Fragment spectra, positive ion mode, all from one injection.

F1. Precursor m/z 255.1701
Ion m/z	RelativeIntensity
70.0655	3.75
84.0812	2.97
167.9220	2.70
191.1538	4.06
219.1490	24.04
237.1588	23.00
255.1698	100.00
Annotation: Fragments: 219.1490 C13H19N2O+, 191.1538 C12H19N2+, 84.0812 C5H10N+, 70.0655 C4H8N+. C13H23N2O3+; most likely C13H22N2O3 as [M+H]+. No structure assigned. Eluted at 59 s.
Candidates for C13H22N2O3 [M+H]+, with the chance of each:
11% O=C(O)CCCCCCCCC(O)c1cnc[nH]1 (in silico)
89% something else

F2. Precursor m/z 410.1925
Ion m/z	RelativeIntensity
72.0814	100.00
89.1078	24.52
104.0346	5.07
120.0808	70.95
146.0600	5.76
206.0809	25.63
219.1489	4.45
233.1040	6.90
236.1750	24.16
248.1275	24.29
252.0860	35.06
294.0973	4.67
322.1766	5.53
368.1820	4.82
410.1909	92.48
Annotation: Ion formula probably C19H28N3O7+. Eluted at 62 s.

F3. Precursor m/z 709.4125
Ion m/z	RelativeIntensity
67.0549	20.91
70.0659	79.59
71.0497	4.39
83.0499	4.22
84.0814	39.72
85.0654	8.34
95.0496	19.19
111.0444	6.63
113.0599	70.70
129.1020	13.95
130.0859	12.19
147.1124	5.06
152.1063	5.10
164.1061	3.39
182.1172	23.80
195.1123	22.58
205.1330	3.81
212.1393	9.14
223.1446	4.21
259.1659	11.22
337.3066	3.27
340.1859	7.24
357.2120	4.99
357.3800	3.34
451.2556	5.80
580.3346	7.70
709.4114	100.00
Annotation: By mass alone: 113.0599 C6H9O2+, 111.0444 C6H7O2+, 95.0496 C6H7O+, 85.0654 C5H9O+, 84.0814 C5H10N+, 71.0497 C4H7O+, 70.0659 C4H8N+, 67.0549 C5H7+. Commonly read as 84.0814 (lysine or pipecolate immonium), 70.0659 (proline immonium), though other structures fit. Eluted at 56 s.

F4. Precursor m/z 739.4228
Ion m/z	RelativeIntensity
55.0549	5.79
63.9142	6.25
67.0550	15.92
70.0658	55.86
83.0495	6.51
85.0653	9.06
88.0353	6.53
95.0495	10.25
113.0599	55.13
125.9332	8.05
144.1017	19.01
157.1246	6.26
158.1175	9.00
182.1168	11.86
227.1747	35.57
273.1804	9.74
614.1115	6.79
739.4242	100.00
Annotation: By mass alone: 113.0599 C6H9O2+, 95.0495 C6H7O+, 85.0653 C5H9O+, 83.0495 C5H7O+, 70.0658 C4H8N+, 67.0550 C5H7+, 55.0549 C4H7+. Commonly read as 70.0658 (proline immonium), though other structures fit. Eluted at 58 s.

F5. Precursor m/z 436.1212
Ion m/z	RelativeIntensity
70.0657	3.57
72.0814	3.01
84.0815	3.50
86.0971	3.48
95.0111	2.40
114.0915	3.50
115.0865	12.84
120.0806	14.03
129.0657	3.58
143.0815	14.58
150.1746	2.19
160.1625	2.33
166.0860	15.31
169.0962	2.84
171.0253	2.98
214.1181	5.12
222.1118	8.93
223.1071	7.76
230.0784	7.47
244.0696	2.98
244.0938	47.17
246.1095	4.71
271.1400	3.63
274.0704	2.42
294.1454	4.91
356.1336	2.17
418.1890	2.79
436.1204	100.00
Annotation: By mass alone: 143.0815 C6H11N2O2+, 129.0657 C5H9N2O2+, 120.0806 C8H10N+, 115.0865 C5H11N2O+, 114.0915 C6H12NO+, 86.0971 C5H12N+, 84.0815 C5H10N+, 70.0657 C4H8N+. Commonly read as 120.0806 (phenylalanine immonium), though other structures fit. Eluted at 60 s.

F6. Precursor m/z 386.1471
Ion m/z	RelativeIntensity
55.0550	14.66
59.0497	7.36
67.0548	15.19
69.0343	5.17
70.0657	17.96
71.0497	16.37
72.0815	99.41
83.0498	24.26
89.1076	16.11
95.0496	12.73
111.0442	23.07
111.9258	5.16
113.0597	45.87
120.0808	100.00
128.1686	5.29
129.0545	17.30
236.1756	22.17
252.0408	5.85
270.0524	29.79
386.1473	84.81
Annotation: Tentative formulas, best first: C17H25ClN3O5+ (92% of fragment height). By mass alone: 120.0808 C8H10N+, 113.0597 C6H9O2+, 111.0442 C6H7O2+, 89.1076 C4H13N2+, 83.0498 C5H7O+, 72.0815 C4H10N+, 71.0497 C4H7O+, 70.0657 C4H8N+. Commonly read as 120.0808 (phenylalanine immonium), 70.0657 (proline immonium), though other structures fit. Eluted at 61 s.

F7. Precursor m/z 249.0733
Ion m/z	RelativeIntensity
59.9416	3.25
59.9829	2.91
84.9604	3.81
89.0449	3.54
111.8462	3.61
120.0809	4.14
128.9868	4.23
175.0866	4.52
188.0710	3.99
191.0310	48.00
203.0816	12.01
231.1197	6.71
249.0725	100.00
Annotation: Tentatively Lunatinin E, CC(=O)CC(O)Cc1cc(O)c(C)c(=O)o1 (C11H14O5, [M+Na]+). Likely class: Pyrans. This ion alone may not settle the call. Eluted at 55 s.

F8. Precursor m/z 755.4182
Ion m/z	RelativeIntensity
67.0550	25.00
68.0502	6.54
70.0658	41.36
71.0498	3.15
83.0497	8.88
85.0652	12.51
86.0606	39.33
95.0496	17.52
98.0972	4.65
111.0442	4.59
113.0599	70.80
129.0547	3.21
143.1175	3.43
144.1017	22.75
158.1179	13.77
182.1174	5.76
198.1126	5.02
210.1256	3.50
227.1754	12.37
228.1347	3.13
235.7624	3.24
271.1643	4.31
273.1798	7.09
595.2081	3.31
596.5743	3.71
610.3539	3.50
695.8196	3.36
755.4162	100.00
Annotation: By mass alone: 158.1179 C8H16NO2+, 113.0599 C6H9O2+, 95.0496 C6H7O+, 86.0606 C4H8NO+, 85.0652 C5H9O+, 83.0497 C5H7O+, 70.0658 C4H8N+, 67.0550 C5H7+. Commonly read as 70.0658 (proline immonium), though other structures fit. Eluted at 57 s.

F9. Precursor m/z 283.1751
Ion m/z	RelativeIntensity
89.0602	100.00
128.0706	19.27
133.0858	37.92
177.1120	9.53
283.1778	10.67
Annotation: [M+H]+ of C12H26O7, probably Hexaethylene glycol, OCCOCCOCCOCCOCCOCCO. Eluted at 53 s.
Candidates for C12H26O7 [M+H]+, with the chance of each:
81% Hexaethylene glycol, OCCOCCOCCOCCOCCOCCO
19% something else

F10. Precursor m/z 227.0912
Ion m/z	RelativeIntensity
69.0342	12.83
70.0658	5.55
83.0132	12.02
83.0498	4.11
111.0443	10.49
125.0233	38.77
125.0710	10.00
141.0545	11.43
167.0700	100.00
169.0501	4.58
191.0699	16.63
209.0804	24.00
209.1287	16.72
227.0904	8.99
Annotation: Tentatively Lunatinin E, CC(=O)CC(O)Cc1cc(O)c(C)c(=O)o1 (C11H14O5, [M+H]+). Likely class: Pyrans. Eluted at 54 s.
Candidates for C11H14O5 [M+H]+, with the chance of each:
69% Lunatinin E, CC(=O)CC(O)Cc1cc(O)c(C)c(=O)o1
31% something else

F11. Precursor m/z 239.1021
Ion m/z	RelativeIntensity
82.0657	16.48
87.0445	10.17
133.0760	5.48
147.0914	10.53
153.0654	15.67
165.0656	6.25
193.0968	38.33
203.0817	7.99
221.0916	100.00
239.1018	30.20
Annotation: Fragment formulas: 193.0968 C10H13N2O2+, 82.0657 C5H8N+. C11H15N2O4+; most likely C11H14N2O4 as [M+H]+. No structure assigned. Eluted at 62 s.

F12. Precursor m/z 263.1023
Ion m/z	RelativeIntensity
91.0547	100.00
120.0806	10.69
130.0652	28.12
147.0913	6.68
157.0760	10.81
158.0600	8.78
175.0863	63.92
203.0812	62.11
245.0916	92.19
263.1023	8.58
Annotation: Tentatively O=C(O)CC1NC(=O)C(Cc2ccccc2)NC1=O or a related isomer (C13H14N2O4, [M+H]+). Likely class: Carboxylic acids and derivatives. Eluted at 59 s.
Candidates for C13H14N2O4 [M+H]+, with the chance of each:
64% O=C(O)CC1NC(=O)C(Cc2ccccc2)NC1=O
6% 6-amino-3-benzyl-1,4-oxazocane-2,5,8-trione, NC1CC(=O)OC(=O)C(Cc2ccccc2)NC1=O
30% something else

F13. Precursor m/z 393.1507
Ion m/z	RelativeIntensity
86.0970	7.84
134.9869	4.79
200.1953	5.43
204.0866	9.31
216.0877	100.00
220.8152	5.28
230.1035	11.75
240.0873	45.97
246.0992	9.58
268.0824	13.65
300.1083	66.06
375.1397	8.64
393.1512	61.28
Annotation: Tentatively COC(=O)NC(C(=O)OC)C(O)Cc1c(C)nc2n(C)c3nc[nH]c3c(=O)n12 (C16H20N6O6, [M+H]+). Likely class: Carboxylic acids and derivatives. Eluted at 62 s.
Candidates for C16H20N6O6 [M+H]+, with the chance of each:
65% COC(=O)NC(C(=O)OC)C(O)Cc1c(C)nc2n(C)c3nc[nH]c3c(=O)n12
3% COC(=O)NC(CC(O)c1c(C)nc2n(C)c3nc[nH]c3c(=O)n12)C(=O)OC (in silico)
32% something else

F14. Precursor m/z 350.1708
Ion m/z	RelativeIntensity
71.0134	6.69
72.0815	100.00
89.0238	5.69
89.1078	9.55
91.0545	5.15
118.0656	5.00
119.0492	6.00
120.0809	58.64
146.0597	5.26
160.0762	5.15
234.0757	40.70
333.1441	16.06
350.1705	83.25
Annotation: [M+H]+ of C17H23N3O5, probably Cathestatin A, NCCCCNC(=O)C(Cc1ccccc1)NC(=O)C1OC1C(=O)O. Likely class: Carboxylic acids and derivatives. Eluted at 53 s.
Candidates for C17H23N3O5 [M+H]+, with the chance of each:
75% Cathestatin A, NCCCCNC(=O)C(Cc1ccccc1)NC(=O)C1OC1C(=O)O
25% something else

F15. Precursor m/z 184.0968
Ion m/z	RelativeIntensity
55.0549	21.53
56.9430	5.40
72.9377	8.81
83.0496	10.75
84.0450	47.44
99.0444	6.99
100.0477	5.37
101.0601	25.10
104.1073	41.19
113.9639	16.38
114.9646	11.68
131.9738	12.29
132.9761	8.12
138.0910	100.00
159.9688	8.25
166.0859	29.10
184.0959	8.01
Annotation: Ion formula probably C9H14NO3+. The call may need more than this one scan. Eluted at 63 s.

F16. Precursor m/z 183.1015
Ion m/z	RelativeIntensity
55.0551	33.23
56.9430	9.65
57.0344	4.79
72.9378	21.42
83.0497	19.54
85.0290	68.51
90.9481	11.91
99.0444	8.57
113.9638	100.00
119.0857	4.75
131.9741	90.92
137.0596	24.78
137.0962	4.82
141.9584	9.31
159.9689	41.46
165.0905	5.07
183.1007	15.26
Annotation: Composition C10H15O3+; not identified further. Much of the strong signal is not assigned to this ion. Eluted at 55 s.

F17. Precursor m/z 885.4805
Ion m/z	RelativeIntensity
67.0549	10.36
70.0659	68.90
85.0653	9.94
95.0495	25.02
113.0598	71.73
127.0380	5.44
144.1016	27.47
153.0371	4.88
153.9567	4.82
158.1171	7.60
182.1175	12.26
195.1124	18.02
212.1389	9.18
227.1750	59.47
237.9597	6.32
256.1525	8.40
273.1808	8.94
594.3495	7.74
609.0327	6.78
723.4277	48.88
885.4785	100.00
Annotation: Neutral losses: C6H10O5 to 723.4277. By mass alone: 113.0598 C6H9O2+, 95.0495 C6H7O+, 85.0653 C5H9O+, 70.0659 C4H8N+, 67.0549 C5H7+. Commonly read as 70.0659 (proline immonium), though other structures fit. Eluted at 54 s.

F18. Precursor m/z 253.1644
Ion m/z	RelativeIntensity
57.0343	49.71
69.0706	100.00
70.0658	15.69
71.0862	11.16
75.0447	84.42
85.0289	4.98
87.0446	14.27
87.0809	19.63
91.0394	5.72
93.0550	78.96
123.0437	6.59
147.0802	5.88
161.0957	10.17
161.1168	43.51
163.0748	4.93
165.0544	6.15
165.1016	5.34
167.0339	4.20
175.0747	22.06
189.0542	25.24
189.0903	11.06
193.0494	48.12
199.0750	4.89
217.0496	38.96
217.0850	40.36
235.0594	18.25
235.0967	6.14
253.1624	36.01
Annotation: By mass alone: 93.0550 C3H9O3+, 91.0394 C3H7O3+, 87.0809 C5H11O+, 75.0447 C3H7O2+, 71.0862 C5H11+, 70.0658 C4H8N+, 69.0706 C5H9+, 57.0343 C3H5O+. Commonly read as 70.0658 (proline immonium), though other structures fit. Eluted at 63 s.

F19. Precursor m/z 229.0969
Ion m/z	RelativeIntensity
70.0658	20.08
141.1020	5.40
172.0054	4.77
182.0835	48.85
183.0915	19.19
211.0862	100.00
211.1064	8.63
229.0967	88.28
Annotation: C13H13N2O2+; most likely C13H12N2O2 as [M+H]+. No structure assigned. Eluted at 63 s.
Candidates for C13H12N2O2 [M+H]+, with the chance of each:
18% 2-(2-aminoanilino)benzoic acid, Nc1ccccc1Nc1ccccc1C(=O)O
9% 1-(9H-pyrido[3,4-b]indol-1-yl)ethane-1,2-diol, OCC(O)c1nccc2c1[nH]c1ccccc12
9% 9-amino-1,2-dihydroacridine-1,2-diol, Nc1c2c(nc3ccccc13)C=CC(O)C2O
64% something else

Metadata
Species: Solanum tuberosum
Instrument: Orbitrap
Study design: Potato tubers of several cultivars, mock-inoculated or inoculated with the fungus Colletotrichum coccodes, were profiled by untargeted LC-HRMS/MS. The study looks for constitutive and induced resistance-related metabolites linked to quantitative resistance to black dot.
Extract: methanol with 1% acetic acid
Material: tuber skin (periderm)
Keywords: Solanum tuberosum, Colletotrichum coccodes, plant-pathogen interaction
